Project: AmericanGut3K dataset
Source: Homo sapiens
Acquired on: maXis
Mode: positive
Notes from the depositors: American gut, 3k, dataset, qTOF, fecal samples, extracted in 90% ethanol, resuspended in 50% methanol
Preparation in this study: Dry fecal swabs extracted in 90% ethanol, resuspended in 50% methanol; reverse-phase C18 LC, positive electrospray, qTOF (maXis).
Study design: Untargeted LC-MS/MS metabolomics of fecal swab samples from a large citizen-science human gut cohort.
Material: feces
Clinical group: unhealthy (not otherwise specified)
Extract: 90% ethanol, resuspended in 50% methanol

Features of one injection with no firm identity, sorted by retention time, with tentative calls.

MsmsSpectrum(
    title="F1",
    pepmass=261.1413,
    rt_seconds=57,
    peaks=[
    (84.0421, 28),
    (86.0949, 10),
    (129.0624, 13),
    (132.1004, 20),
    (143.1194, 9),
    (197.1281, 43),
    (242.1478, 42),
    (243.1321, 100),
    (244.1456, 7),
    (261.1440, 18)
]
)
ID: C11H21N2O5+; most likely C11H20N2O5 as [M+H]+. No structure assigned. Class: Carboxylic acids and derivatives. A better scan would help confirm this. (p = 0.90).
Chance of each structure for C11H20N2O5 [M+H]+: 0.26 gamma-Glutamylleucine, CC(C)CC(NC(=O)CCC(N)C(=O)O)C(=O)O; 0.06 Glu-Leu, CC(C)CC(NC(=O)C(N)CCC(=O)O)C(=O)O; 0.03 gamma-Glu-Ile, CCC(C)C(NC(=O)CCC(N)C(=O)O)C(=O)O; 0.65 other
Peak assignments: 261.1440 C11H21N2O5+ precursor; 243.1321 C11H19N2O4+ (loss of H2O); 197.1281 C10H17N2O2+ (loss of CH2O2 + H2O); 132.1004 C6H14NO2+; 86.0949 C5H12N+; 84.0421 C4H6NO+

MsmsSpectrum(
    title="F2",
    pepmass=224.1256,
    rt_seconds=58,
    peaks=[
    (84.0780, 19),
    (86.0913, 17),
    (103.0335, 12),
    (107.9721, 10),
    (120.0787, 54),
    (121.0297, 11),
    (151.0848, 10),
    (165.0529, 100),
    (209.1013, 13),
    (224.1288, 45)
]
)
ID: C12H18NO3+; most likely C12H18NO3 as [M]+. No structure assigned. A better scan would help confirm this. (p = 0.72).
Chance of each structure for C12H18NO3 [M]+: 0.26 4-Hydroxybenzoylcholine, C[N+](C)(C)CCOC(=O)c1ccc(O)cc1; 0.74 other
Peak assignments: 224.1288 C12H18NO3+ precursor; 165.0529 C9H9O3+ (loss of C3H9N); 120.0787 C8H10N+

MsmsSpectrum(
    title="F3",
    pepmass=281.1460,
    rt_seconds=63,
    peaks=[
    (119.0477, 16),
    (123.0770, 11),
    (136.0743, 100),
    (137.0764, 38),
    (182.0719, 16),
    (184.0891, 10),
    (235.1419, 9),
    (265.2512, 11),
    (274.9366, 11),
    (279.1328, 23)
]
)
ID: C14H21N2O4+; most likely C14H20N2O4 as [M+H]+. No structure assigned. A better scan would help confirm this. (p = 0.80).
Peak assignments: 235.1419 C13H19N2O2+ (loss of CH2O2); 136.0743 C8H10NO+; 123.0770 C3H11N2O3+; 119.0477 C8H7O+

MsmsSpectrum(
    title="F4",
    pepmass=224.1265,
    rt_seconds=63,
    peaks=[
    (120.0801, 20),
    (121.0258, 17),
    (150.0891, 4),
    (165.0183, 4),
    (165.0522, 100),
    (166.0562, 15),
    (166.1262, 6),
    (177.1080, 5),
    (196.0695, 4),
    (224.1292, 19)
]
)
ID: C12H18NO3+; most likely C12H18NO3 as [M]+. No structure assigned. A better scan would help confirm this. (p = 0.83).
Peak assignments: 165.0522 C9H9O3+ (loss of C3H9N); 150.0891 C9H12NO+ (loss of C3H6O2); 121.0258 C7H5O2+; 120.0801 C8H10N+

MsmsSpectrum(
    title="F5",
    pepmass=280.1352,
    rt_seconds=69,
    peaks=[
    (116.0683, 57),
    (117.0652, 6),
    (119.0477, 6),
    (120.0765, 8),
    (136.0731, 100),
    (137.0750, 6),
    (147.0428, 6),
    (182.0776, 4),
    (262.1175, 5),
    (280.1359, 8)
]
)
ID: Tentative composition C11H22NO7+. A better scan would help confirm this. (p = 0.55).
Peak assignments: 280.1359 C11H22NO7+ precursor; 147.0428 C9H7O2+; 136.0731 C8H10NO+; 119.0477 C8H7O+; 116.0683 C5H10NO2+

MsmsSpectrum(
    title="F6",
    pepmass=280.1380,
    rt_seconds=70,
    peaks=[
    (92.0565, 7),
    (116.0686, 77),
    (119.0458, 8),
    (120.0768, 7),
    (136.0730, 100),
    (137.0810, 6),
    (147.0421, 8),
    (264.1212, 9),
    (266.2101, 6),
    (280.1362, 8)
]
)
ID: Tentative composition C11H22NO7+. A better scan would help confirm this. (p = 0.77).
Peak assignments: 280.1362 C11H22NO7+ precursor; 147.0421 C9H7O2+; 137.0810 C5H13O4+; 136.0730 C8H10NO+; 116.0686 C5H10NO2+

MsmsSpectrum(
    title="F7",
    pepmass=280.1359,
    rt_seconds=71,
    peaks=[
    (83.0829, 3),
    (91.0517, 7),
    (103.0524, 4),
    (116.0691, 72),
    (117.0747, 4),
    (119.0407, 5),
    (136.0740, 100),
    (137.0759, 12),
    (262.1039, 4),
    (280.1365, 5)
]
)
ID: Tentative composition C11H22NO7+. A better scan would help confirm this. (p = 0.77).
Peak assignments: 280.1365 C11H22NO7+ precursor; 136.0740 C8H10NO+; 116.0691 C5H10NO2+; 103.0524 C8H7+; 91.0517 C7H7+

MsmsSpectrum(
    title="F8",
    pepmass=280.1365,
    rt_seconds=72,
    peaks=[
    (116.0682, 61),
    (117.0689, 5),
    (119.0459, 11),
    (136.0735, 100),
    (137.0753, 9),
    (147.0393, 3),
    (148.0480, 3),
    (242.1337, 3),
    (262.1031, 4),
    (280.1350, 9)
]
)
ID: Tentative composition C11H22NO7+. A better scan would help confirm this. (p = 0.79).
Peak assignments: 280.1350 C11H22NO7+ precursor; 136.0735 C8H10NO+; 116.0682 C5H10NO2+

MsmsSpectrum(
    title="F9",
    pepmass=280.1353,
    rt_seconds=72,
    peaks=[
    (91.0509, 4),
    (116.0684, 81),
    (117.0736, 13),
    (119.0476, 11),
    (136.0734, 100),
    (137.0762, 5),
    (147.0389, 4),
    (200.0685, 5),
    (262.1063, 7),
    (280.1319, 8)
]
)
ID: Tentative composition C11H22NO7+. A better scan would help confirm this. (p = 0.76).
Peak assignments: 136.0734 C8H10NO+; 119.0476 C8H7O+; 116.0684 C5H10NO2+

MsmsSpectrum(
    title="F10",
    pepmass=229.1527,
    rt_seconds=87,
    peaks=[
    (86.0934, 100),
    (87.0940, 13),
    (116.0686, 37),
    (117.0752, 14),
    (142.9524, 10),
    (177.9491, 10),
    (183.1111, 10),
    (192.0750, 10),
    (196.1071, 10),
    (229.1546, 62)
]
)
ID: The ion is C11H21N2O3+. A better scan would help confirm this. Much of the strong signal is not assigned to this ion.

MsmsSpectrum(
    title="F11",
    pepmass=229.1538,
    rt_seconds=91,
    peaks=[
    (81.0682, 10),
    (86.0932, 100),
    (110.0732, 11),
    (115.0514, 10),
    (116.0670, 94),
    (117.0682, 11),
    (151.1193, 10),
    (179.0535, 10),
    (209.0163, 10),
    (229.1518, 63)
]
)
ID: C11H21N2O3+; most likely C11H20N2O3 as [M+H]+. No structure assigned. Much of the strong signal is not assigned to this ion.

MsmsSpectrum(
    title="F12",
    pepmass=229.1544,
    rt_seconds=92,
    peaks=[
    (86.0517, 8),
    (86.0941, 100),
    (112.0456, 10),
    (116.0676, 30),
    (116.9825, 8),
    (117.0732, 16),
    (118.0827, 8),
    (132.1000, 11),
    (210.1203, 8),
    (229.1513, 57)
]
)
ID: C11H21N2O3+; most likely C11H20N2O3 as [M+H]+. No structure assigned. Class: Carboxylic acids and derivatives. (p = 0.82).
Chance of each structure for C11H20N2O3 [M+H]+: 0.10 Leucylproline, CC(C)CC(N)C(=O)N1CCCC1C(=O)O; 0.90 other
Peak assignments: 229.1513 C11H21N2O3+ precursor; 132.1000 C6H14NO2+ (loss of C5H7NO); 86.0941 C5H12N+

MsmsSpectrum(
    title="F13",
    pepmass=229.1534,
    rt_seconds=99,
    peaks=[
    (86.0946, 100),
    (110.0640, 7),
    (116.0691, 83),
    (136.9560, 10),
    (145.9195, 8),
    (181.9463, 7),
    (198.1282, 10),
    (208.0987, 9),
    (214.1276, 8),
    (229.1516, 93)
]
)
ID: C11H21N2O3+; most likely C11H20N2O3 as [M+H]+. No structure assigned. Class: Carboxylic acids and derivatives. (p = 0.89).
Chance of each structure for C11H20N2O3 [M+H]+: 0.23 H-Ile-Pro-OH, CCC(C)C(N)C(=O)N1CCCC1C(=O)O; 0.07 Leucylproline, CC(C)CC(N)C(=O)N1CCCC1C(=O)O; 0.70 other
Peak assignments: 229.1516 C11H21N2O3+ precursor; 116.0691 C5H10NO2+; 86.0946 C5H12N+

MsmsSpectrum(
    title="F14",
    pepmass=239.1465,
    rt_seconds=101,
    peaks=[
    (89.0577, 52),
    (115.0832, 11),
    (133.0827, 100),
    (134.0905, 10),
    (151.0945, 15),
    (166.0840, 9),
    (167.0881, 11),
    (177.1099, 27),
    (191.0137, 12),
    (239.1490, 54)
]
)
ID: The ion is C10H23O6+. A better scan would help confirm this.

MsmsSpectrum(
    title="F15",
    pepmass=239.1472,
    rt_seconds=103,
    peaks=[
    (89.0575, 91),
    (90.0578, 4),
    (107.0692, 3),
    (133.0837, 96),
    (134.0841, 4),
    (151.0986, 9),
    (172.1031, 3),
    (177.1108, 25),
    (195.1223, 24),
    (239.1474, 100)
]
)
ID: Likely pentaethylene glycol, OCCOCCOCCOCCOCCO (C10H22O6, [M+H]+). Class: Organooxygen compounds. (p = 0.74).
Chance of each structure for C10H22O6 [M+H]+: 0.74 pentaethylene glycol, OCCOCCOCCOCCOCCO; 0.26 other
Peak assignments: 239.1474 C10H23O6+ precursor; 195.1223 C8H19O5+ (loss of C2H4O); 177.1108 C8H17O4+ (loss of C2H6O2); 89.0575 C4H9O2+

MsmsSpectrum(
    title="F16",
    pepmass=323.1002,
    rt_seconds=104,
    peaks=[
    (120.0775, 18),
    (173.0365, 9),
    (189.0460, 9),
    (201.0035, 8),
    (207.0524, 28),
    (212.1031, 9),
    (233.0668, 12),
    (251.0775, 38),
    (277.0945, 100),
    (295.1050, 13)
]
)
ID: C18H15N2O4+; most likely C18H14N2O4 as [M+H]+. No structure assigned. A better scan would help confirm this. (p = 0.70).
Peak assignments: 295.1050 C17H15N2O3+ (loss of CO); 277.0945 C17H13N2O2+ (loss of CH2O2); 251.0775 C15H11N2O2+ (loss of C3H4O2); 207.0524 C13H7N2O+

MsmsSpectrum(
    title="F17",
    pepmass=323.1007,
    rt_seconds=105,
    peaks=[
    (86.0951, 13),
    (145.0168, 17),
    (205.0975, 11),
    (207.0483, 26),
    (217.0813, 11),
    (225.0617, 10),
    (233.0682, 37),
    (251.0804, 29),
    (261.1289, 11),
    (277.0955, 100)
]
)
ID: C18H15N2O4+; most likely C18H14N2O4 as [M+H]+. No structure assigned. A better scan would help confirm this. (p = 0.74).
Peak assignments: 277.0955 C17H13N2O2+ (loss of CH2O2); 251.0804 C15H11N2O2+ (loss of C3H4O2); 233.0682 C15H9N2O+ (loss of C3H6O3); 225.0617 C13H9N2O2+ (loss of C5H6O2)

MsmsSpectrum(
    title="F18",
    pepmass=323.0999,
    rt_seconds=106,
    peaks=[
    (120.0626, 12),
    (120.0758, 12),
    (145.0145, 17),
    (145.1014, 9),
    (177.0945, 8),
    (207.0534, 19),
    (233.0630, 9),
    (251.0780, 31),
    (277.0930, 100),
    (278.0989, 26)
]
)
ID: Tentative composition C18H15N2O4+. A better scan would help confirm this. (p = 0.70).
Peak assignments: 277.0930 C17H13N2O2+ (loss of CH2O2); 251.0780 C15H11N2O2+ (loss of C3H4O2); 207.0534 C13H7N2O+

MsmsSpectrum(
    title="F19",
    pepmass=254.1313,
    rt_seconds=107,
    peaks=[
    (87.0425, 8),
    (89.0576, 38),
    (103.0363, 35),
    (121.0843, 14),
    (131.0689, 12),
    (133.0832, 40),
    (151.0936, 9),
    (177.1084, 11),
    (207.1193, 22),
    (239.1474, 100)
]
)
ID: Small ions: 121.0843 C5H13O3+, 103.0363 C4H7O3+, 89.0576 C4H9O2+, 87.0425 C4H7O2+. Possible markers: 89.0576 (polyethylene glycol unit).

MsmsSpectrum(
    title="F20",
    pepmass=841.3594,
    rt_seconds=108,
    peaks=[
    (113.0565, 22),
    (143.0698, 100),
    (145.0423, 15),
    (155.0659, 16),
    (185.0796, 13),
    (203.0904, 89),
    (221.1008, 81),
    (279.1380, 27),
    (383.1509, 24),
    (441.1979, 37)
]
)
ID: C33H61O24+; most likely C33H60O24 as [M+H]+. No structure assigned. (p = 0.73).
Peak assignments: 383.1509 C15H27O11+; 279.1380 C19H19O2+; 221.1008 C9H17O6+; 203.0904 C9H15O5+; 185.0796 C9H13O4+; 143.0698 C7H11O3+

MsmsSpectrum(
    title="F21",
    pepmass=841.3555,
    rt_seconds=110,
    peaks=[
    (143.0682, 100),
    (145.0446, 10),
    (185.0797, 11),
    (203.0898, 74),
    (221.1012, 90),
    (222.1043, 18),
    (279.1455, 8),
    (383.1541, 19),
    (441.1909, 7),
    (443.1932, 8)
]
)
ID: C33H61O24+; most likely C33H60O24 as [M+H]+. No structure assigned. (p = 0.73).
Peak assignments: 443.1932 C32H27O2+; 383.1541 C15H27O11+; 221.1012 C9H17O6+; 203.0898 C9H15O5+; 185.0797 C9H13O4+; 143.0682 C7H11O3+

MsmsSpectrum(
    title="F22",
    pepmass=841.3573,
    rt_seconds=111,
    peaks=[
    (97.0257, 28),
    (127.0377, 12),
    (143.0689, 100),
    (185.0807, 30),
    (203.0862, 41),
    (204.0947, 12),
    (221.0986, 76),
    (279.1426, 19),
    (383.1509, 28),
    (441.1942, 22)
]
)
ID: C33H61O24+; most likely C33H60O24 as [M+H]+. No structure assigned. (p = 0.74).
Peak assignments: 441.1942 C18H33O12+; 383.1509 C15H27O11+; 279.1426 C12H23O7+; 221.0986 C9H17O6+; 203.0862 C16H11+; 185.0807 C9H13O4+; 143.0689 C7H11O3+; 127.0377 C6H7O3+

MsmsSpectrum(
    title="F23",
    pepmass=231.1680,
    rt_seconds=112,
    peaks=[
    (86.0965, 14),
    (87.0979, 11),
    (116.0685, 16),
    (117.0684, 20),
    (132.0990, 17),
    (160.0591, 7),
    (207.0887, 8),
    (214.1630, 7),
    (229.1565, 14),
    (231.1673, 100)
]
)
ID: The ion is C11H23N2O3+. A better scan would help confirm this.

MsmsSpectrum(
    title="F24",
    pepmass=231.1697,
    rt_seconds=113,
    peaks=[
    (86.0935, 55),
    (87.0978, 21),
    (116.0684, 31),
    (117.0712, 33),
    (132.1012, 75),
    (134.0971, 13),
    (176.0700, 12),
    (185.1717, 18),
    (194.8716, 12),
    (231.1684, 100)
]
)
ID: The ion is C11H23N2O3+. A better scan would help confirm this.

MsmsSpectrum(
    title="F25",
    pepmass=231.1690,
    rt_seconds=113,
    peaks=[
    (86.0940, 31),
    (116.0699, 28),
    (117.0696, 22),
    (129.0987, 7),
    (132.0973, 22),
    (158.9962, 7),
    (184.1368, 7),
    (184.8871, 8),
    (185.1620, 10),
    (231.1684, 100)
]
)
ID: C11H23N2O3+; most likely C11H22N2O3 as [M+H]+. No structure assigned.

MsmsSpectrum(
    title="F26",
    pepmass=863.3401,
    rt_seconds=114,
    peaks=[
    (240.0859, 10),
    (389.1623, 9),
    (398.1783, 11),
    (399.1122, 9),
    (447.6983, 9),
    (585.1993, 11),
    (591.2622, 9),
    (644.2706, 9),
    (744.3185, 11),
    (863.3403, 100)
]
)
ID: Tentative composition C33H60NaO24+. Another ion of the same compound would help confirm this. (p = 0.64).
Peak assignments: 591.2622 C25H44NaO14+; 389.1623 C14H29O12+

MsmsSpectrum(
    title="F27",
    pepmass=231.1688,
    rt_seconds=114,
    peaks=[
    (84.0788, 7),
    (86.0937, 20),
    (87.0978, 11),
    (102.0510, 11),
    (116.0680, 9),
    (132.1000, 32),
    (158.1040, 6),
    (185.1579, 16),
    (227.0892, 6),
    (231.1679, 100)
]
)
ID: C11H23N2O3+; most likely C11H22N2O3 as [M+H]+. No structure assigned.

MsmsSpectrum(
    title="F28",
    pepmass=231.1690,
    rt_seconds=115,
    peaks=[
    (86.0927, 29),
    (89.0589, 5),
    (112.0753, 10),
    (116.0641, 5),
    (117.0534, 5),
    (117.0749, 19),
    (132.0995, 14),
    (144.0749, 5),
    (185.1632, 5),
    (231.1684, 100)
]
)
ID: The ion is C11H23N2O3+. A better scan would help confirm this.

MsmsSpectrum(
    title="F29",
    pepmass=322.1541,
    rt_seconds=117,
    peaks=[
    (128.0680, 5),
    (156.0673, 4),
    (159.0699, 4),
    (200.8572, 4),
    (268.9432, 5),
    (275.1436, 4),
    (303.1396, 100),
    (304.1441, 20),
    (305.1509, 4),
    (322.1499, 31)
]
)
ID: Tentative composition C19H20N3O2+. A better scan would help confirm this.

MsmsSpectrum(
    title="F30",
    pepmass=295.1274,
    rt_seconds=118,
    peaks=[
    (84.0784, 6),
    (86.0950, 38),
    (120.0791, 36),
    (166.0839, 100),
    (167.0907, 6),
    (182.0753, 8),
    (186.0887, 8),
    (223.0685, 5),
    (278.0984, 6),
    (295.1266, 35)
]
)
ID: Likely Glutamylphenylalanine, NC(CCC(=O)NC(Cc1ccccc1)C(=O)O)C(=O)O (C14H18N2O5, [M+H]+). Class: Carboxylic acids and derivatives. (p = 0.82).
Chance of each structure for C14H18N2O5 [M+H]+: 0.82 Glutamylphenylalanine, NC(CCC(=O)NC(Cc1ccccc1)C(=O)O)C(=O)O; 0.18 other
Peak assignments: 295.1266 C14H19N2O5+ precursor; 278.0984 C14H16NO5+ (loss of NH3); 223.0685 C10H11N2O4+ (loss of C4H8O); 186.0887 C12H12NO+; 167.0907 C6H15O5+; 166.0839 C9H12NO2+; 120.0791 C8H10N+ phenylalanine immonium; 86.0950 C5H12N+; 84.0784 C5H10N+

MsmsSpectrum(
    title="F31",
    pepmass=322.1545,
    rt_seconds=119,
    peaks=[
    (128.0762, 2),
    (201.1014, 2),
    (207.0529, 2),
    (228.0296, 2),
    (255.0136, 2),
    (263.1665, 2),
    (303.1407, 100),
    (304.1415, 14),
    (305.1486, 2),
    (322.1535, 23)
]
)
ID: Tentative composition C19H20N3O2+. A better scan would help confirm this.

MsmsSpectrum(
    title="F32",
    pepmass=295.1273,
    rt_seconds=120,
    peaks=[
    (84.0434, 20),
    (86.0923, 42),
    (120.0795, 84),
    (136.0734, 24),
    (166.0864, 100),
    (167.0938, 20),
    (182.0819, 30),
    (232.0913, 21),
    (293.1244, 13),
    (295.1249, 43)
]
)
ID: [M+H]+ of C14H18N2O5; best candidate, uncertain: Glutamylphenylalanine, NC(CCC(=O)NC(Cc1ccccc1)C(=O)O)C(=O)O. Class: Carboxylic acids and derivatives. (p = 0.56).
Chance of each structure for C14H18N2O5 [M+H]+: 0.56 Glutamylphenylalanine, NC(CCC(=O)NC(Cc1ccccc1)C(=O)O)C(=O)O; 0.44 other
Peak assignments: 295.1249 C14H19N2O5+ precursor; 166.0864 C9H12NO2+; 136.0734 C8H10NO+; 120.0795 C8H10N+; 84.0434 C4H6NO+

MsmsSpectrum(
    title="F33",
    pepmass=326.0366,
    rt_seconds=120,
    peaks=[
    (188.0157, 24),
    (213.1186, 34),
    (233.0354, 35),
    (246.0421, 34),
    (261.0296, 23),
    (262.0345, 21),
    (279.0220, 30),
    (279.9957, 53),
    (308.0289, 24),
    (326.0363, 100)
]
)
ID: Likely Urothion, CSc1c(C(O)CO)sc2nc3nc(N)[nH]c(=O)c3nc12 (C11H11N5O3S2, [M+H]+). (p = 0.81).
Chance of each structure for C11H11N5O3S2 [M+H]+: 0.81 Urothion, CSc1c(C(O)CO)sc2nc3nc(N)[nH]c(=O)c3nc12; 0.19 other
Peak assignments: 326.0363 C11H12N5O3S2+ precursor; 279.9957 C9H6N5O2S2+ (loss of C2H6O); 262.0345 C10H8N5O2S+ (loss of CH4OS); 246.0421 C10H8N5OS+ (loss of CH4O2S)

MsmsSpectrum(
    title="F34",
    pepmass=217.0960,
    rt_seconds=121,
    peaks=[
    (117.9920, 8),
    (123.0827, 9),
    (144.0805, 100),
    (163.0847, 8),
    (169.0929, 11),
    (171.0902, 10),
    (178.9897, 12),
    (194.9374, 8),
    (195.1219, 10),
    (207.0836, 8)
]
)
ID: Formula candidates: C12H13N2O2+ (50% of fragment height). If right, neutral C12H12N2O2, [M+H]+. Assuming C12H13N2O2+: main product ions: 171.0902 C11H11N2+, 163.0847 C9H11N2O+, 144.0805 C10H10N+.
